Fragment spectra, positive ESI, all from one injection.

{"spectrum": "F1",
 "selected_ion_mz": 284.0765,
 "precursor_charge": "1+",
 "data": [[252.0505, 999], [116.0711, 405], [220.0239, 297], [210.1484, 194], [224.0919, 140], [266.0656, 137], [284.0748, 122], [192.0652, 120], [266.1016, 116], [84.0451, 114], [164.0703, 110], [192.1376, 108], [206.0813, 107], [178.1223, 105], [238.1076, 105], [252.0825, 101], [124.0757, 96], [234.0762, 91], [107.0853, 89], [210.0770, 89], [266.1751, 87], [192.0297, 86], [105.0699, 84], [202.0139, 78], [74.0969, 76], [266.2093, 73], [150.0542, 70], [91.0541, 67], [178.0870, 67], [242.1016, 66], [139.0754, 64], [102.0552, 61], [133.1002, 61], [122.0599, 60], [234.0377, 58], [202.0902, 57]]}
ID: Tentative composition C12H14NO7+. RT = 184 s.
Peaks:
- m/z 284.0748 precursor
- m/z 266.0656 C12H12NO6+ loss of H2O
- m/z 252.0505 C11H10NO6+ loss of CH4O
- m/z 220.0239 C10H6NO5+ loss of C2H8O2
- m/z 210.0770 C10H12NO4+ loss of C2H2O3
- m/z 206.0813 C11H12NO3+ loss of CH2O4
- m/z 192.0652 C10H10NO3+ loss of C2H4O4
- m/z 192.0297 C9H6NO4+ loss of C3H8O3
- m/z 178.0870 C10H12NO2+
- m/z 164.0703 C9H10NO2+
- m/z 139.0754 C8H11O2+
- m/z 124.0757 C7H10NO+
- m/z 122.0599 C7H8NO+
- m/z 116.0711 C5H10NO2+
- m/z 107.0853 C8H11+
- m/z 105.0699 C8H9+
- m/z 102.0552 C4H8NO2+
- m/z 91.0541 C7H7+
- m/z 84.0451 C4H6NO+

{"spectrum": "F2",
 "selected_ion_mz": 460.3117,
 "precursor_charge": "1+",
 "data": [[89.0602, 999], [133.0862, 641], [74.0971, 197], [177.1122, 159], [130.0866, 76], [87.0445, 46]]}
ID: Tentative composition C20H46NO10+. RT = 187 s.
Peaks:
- m/z 177.1122 C8H17O4+
- m/z 133.0862 C6H13O3+
- m/z 89.0602 C4H9O2+
- m/z 87.0445 C4H7O2+
Candidates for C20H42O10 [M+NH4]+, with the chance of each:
- CC(C)(C)OOCCOCCOCCOCCOCCOCCOCCOCCO (in silico) 0.10
- PEG-10EO, CCOCCOCCOCCOCCOCCOCCOCCOCCOCCO 0.04
- other 0.86

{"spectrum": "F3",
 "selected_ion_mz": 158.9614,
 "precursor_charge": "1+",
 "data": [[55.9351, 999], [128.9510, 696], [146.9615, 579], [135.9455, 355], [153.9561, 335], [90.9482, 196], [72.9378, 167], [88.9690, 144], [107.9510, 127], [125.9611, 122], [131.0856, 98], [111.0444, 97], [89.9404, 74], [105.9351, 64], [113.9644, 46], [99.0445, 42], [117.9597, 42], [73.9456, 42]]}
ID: Likely inorganic or metal-containing ion. RT = 185 s

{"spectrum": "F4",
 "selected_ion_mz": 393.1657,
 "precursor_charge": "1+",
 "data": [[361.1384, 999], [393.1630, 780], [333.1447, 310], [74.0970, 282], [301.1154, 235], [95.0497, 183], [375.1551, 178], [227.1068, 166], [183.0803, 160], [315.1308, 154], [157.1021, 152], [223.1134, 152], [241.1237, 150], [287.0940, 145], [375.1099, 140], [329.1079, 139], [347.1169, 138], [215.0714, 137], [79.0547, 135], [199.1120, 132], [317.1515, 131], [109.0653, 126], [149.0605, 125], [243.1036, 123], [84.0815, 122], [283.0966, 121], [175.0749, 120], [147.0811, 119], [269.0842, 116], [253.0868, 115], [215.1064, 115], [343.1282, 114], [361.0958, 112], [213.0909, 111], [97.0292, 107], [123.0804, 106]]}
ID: Tentative composition C19H25N2O7+. RT = 181 s.
Peaks:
- m/z 393.1630 precursor
- m/z 375.1551 C19H23N2O6+ loss of H2O
- m/z 333.1447 C17H21N2O5+ loss of C2H4O2
- m/z 301.1154 C13H19NO7+•
- m/z 283.0966 C17H15O4+
- m/z 253.0868 C16H13O3+
- m/z 241.1237 C16H17O2+
- m/z 227.1068 C15H15O2+
- m/z 215.1064 C14H15O2+
- m/z 215.0714 C13H11O3+
- m/z 213.0909 C14H13O2+
- m/z 199.1120 C14H15O+
- m/z 183.0803 C13H11O+
- m/z 175.0749 C11H11O2+
- m/z 157.1021 C12H13+
- m/z 149.0605 C9H9O2+
- m/z 147.0811 C10H11O+
- m/z 123.0804 C8H11O+
- m/z 109.0653 C7H9O+
- m/z 97.0292 C5H5O2+
- m/z 95.0497 C6H7O+
- m/z 84.0815 C5H10N+
- m/z 79.0547 C6H7+
- m/z 74.0970 C4H12N+

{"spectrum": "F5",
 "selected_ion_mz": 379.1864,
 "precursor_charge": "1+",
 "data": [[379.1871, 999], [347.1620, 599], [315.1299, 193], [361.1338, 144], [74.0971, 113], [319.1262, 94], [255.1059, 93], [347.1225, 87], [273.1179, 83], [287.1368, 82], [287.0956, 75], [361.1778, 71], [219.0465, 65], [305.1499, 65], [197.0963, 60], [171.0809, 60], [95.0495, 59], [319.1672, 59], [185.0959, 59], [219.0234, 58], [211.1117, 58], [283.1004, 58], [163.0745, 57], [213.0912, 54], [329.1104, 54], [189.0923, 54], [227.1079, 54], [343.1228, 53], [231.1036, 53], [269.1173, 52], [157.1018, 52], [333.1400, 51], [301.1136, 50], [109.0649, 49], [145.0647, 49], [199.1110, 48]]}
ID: Losses from the precursor: CH4O to 347.1620. Small ions: 157.1018 C12H13+, 145.0647 C10H9O+, 109.0649 C7H9O+, 95.0495 C6H7O+. No confident formula. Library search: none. RT = 188 s

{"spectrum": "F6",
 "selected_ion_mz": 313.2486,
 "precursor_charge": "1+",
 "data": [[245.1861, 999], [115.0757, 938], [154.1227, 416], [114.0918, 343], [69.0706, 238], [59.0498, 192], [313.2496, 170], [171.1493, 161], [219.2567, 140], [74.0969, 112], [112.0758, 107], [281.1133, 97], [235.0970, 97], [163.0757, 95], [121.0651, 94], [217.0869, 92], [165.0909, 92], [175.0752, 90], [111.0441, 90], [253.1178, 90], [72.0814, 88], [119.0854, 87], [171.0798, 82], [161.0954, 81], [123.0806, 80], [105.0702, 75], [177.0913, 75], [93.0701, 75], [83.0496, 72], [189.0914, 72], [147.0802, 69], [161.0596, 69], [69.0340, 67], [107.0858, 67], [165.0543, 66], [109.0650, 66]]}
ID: Losses from the precursor: C5H8 to 245.1861. Formula candidates: C17H33N2O3+ (67% of fragment height). If right, neutral C17H32N2O3, [M+H]+. Under C17H33N2O3+: main product ions: 245.1861 C12H25N2O3+, 171.1493 C9H19N2O+, 165.0909 C10H13O2+, 165.0543 C9H9O3+, 163.0757 C10H11O2+, 161.0596 C10H9O2+, 154.1227 C9H16NO+, 147.0802 C10H11O+, 123.0806 C8H11O+, 121.0651 C8H9O+, 119.0854 C9H11+, 115.0757 C6H11O2+, 114.0918 C6H12NO+, 112.0758 C6H10NO+, 111.0441 C6H7O2+, 109.0650 C7H9O+, 107.0858 C8H11+, 105.0702 C8H9+, 93.0701 C7H9+, 83.0496 C5H7O+, 74.0969 C4H12N+, 72.0814 C4H10N+, 69.0706 C5H9+, 69.0340 C4H5O+, 59.0498 C3H7O+. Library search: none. RT = 182 s

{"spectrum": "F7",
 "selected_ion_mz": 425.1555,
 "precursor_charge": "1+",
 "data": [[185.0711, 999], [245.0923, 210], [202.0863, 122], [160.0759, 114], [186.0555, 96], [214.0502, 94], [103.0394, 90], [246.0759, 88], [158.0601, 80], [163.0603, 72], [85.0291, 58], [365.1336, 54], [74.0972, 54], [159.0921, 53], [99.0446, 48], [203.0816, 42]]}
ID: Tentative composition C19H25N2O9+. RT = 185 s.
Peaks:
- m/z 246.0759 C13H12NO4+
- m/z 245.0923 C13H13N2O3+
- m/z 214.0502 C12H8NO3+
- m/z 203.0816 C11H11N2O2+
- m/z 202.0863 C12H12NO2+
- m/z 186.0555 C11H8NO2+
- m/z 185.0711 C11H9N2O+
- m/z 163.0603 C6H11O5+
- m/z 160.0759 C10H10NO+
- m/z 159.0921 C10H11N2+
- m/z 158.0601 C10H8NO+
- m/z 103.0394 C4H7O3+
- m/z 99.0446 C5H7O2+
- m/z 85.0291 C4H5O2+
- m/z 74.0972 C4H12N+

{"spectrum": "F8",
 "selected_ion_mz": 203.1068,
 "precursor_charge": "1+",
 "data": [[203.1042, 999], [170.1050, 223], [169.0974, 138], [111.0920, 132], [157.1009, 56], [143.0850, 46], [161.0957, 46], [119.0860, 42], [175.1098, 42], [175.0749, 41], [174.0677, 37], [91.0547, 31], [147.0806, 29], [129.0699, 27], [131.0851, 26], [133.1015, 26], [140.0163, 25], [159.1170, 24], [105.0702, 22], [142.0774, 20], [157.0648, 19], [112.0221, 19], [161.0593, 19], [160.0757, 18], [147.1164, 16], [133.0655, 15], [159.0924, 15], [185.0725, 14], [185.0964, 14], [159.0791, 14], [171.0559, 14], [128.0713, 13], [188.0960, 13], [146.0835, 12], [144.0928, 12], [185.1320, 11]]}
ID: Losses from the precursor: C2H4 to 175.0749, C2H2O to 161.0957, CH2O2 to 157.1009, C2H4O2 to 143.0850. Small ions: 160.0757 C10H10NO+, 159.1170 C12H15+, 159.0924 C10H11N2+, 157.0648 C11H9O+, 133.1015 C10H13+, 129.0699 C10H9+, 119.0860 C9H11+, 111.0920 C6H11N2+, 105.0702 C8H9+, 91.0547 C7H7+. No confident formula. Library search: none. RT = 184 s

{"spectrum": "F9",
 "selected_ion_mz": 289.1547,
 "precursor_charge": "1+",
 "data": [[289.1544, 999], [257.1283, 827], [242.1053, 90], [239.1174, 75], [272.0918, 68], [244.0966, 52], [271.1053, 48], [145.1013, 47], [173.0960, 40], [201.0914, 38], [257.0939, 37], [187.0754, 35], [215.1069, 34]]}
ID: C16H21N2O3+; most likely C16H20N2O3 as [M+H]+. No structure assigned. RT = 188 s.
Peaks:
- m/z 289.1544 precursor
- m/z 257.1283 C15H17N2O2+ loss of CH4O
- m/z 244.0966 C14H14NO3+ loss of C2H7N
- m/z 242.1053 C14H14N2O2+•
- m/z 239.1174 C15H15N2O+ loss of CH6O2
- m/z 215.1069 C14H15O2+ loss of C2H6N2O
- m/z 201.0914 C13H13O2+ loss of C3H8N2O
- m/z 187.0754 C12H11O2+
- m/z 173.0960 C12H13O+
- m/z 145.1013 C11H13+
Candidates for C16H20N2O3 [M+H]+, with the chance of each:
- COC(=O)c1ccc(C)cc1C1=NC(C)(C(C)C)C(=O)N1 0.45
- Imazamethabenz methyl (meta), COC(=O)c1cc(C)ccc1C1=NC(C)(C(C)C)C(=O)N1 0.03
- other 0.52

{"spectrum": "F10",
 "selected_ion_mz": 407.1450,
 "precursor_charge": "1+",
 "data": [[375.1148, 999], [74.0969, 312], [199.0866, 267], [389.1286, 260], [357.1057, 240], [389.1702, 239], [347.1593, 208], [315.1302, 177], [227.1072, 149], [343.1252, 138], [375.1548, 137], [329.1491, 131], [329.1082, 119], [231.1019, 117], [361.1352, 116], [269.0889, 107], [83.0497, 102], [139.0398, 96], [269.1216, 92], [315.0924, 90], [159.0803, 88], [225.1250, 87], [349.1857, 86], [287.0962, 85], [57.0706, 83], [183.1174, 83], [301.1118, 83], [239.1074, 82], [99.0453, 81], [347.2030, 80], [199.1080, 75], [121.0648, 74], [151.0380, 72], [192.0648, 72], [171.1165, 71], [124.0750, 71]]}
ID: Tentative composition C19H23N2O8+. This ion alone may not settle the call. RT = 188 s

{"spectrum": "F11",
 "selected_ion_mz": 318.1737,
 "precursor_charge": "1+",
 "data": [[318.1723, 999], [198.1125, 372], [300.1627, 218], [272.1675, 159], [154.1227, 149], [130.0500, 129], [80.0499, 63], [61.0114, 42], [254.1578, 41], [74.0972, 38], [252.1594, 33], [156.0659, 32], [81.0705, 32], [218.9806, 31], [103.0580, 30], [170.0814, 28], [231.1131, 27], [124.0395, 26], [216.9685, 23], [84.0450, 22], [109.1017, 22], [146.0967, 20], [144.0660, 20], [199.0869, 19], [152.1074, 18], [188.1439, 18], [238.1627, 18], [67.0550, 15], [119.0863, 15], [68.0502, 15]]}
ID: C15H28NO4S+; most likely C15H27NO4S as [M+H]+. No structure assigned. RT = 187 s.
Peaks:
- m/z 318.1723 precursor
- m/z 300.1627 C15H26NO3S+ loss of H2O
- m/z 272.1675 C14H26NO2S+ loss of CH2O2
- m/z 254.1578 C14H24NOS+ loss of CH2O2 + H2O
- m/z 252.1594 C14H22NO3+ loss of CH6OS
- m/z 238.1627 C14H24NS+ loss of CH4O4
- m/z 198.1125 C10H16NO3+
- m/z 188.1439 C13H18N+
- m/z 170.0814 C8H12NO3+
- m/z 156.0659 C7H10NO3+
- m/z 154.1227 C9H16NO+
- m/z 152.1074 C9H14NO+
- m/z 146.0967 C10H12N+
- m/z 144.0660 C6H10NO3+
- m/z 130.0500 C5H8NO3+
- m/z 124.0395 C6H6NO2+
- m/z 119.0863 C9H11+
- m/z 109.1017 C8H13+
- m/z 103.0580 C5H11S+
- m/z 84.0450 C4H6NO+
- m/z 81.0705 C6H9+
- m/z 80.0499 C5H6N+
- m/z 74.0972 C4H12N+
- m/z 68.0502 C4H6N+
- m/z 67.0550 C5H7+
- m/z 61.0114 C2H5S+

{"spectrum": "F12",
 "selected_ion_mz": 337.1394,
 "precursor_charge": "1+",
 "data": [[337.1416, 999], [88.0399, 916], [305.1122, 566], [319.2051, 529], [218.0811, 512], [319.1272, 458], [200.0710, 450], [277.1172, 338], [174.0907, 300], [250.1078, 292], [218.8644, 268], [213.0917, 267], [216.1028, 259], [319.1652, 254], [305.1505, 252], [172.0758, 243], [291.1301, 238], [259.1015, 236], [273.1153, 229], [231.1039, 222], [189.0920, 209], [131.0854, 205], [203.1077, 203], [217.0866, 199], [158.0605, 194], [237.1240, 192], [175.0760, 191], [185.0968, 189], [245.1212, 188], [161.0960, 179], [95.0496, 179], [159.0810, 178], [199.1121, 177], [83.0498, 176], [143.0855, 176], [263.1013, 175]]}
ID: Likely metal adduct ion. RT = 186 s

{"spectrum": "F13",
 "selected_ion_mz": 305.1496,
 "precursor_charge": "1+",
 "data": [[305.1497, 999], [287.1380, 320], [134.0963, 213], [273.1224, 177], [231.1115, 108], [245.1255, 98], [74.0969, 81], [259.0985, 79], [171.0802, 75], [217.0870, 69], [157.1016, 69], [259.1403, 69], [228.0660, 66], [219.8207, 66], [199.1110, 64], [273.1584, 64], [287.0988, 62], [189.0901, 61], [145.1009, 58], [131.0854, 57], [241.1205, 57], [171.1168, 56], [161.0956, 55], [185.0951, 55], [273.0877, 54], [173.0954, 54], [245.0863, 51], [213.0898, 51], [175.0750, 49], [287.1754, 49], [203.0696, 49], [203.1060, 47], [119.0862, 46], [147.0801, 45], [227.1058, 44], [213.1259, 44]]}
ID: Tentative composition C16H21N2O4+. RT = 183 s

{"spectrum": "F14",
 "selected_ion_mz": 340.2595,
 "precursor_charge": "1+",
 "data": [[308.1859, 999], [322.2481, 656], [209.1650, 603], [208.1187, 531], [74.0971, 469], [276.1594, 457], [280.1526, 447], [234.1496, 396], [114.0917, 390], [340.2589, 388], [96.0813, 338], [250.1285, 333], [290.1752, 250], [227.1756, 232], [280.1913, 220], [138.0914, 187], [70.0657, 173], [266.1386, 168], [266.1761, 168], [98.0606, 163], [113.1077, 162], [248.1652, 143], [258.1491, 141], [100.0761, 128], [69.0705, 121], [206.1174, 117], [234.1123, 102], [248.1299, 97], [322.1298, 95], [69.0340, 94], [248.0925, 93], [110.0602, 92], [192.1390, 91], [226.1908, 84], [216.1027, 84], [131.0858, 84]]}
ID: Tentative composition C18H34N3O3+. RT = 184 s

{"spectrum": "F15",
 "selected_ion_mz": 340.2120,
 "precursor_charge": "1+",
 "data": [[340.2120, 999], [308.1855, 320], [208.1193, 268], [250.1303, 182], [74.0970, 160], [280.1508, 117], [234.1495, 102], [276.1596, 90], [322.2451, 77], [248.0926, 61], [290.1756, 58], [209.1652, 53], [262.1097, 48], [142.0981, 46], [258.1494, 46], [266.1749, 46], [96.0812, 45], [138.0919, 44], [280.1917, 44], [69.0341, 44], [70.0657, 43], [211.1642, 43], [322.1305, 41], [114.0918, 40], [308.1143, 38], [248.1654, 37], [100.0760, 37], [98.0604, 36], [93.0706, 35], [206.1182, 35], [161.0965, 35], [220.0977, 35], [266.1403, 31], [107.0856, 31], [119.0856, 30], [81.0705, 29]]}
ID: C18H30NO5+; most likely C18H29NO5 as [M+H]+. No structure assigned. RT = 185 s.
Peaks:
- m/z 340.2120 precursor
- m/z 308.1855 C17H26NO4+ loss of CH4O
- m/z 290.1756 C17H24NO3+ loss of CH6O2
- m/z 280.1917 C16H26NO3+ loss of C2H4O2
- m/z 276.1596 C16H22NO3+ loss of C2H8O2
- m/z 266.1749 C15H24NO3+ loss of C3H6O2
- m/z 258.1494 C16H20NO2+ loss of C2H10O3
- m/z 248.1654 C15H22NO2+ loss of C3H8O3
- m/z 234.1495 C14H20NO2+
- m/z 208.1193 C8H18NO5+
- m/z 206.1182 C12H16NO2+
- m/z 161.0965 C11H13O+
- m/z 138.0919 C8H12NO+
- m/z 119.0856 C9H11+
- m/z 114.0918 C6H12NO+
- m/z 107.0856 C8H11+
- m/z 100.0760 C5H10NO+
- m/z 98.0604 C5H8NO+
- m/z 96.0812 C6H10N+
- m/z 93.0706 C7H9+
- m/z 81.0705 C6H9+
- m/z 74.0970 C4H12N+
- m/z 70.0657 C4H8N+
- m/z 69.0341 C4H5O+

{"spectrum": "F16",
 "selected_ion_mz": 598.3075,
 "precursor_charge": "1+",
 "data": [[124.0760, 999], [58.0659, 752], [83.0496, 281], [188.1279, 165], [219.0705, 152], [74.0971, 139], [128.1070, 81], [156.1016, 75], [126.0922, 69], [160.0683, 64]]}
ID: Small ions: 128.1070 C7H14NO+, 124.0760 C7H10NO+, 83.0496 C5H7O+. No confident formula. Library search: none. RT = 186 s

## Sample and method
Source given for the study: environmental samples
Instrument: Q Exactive HF
Preparation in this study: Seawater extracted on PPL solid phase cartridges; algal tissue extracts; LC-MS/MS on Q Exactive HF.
Extract: PPL solid phase extraction
Material: seawater dissolved organic matter
Setting: kelp forest site 1
Water position: Benthos
Title: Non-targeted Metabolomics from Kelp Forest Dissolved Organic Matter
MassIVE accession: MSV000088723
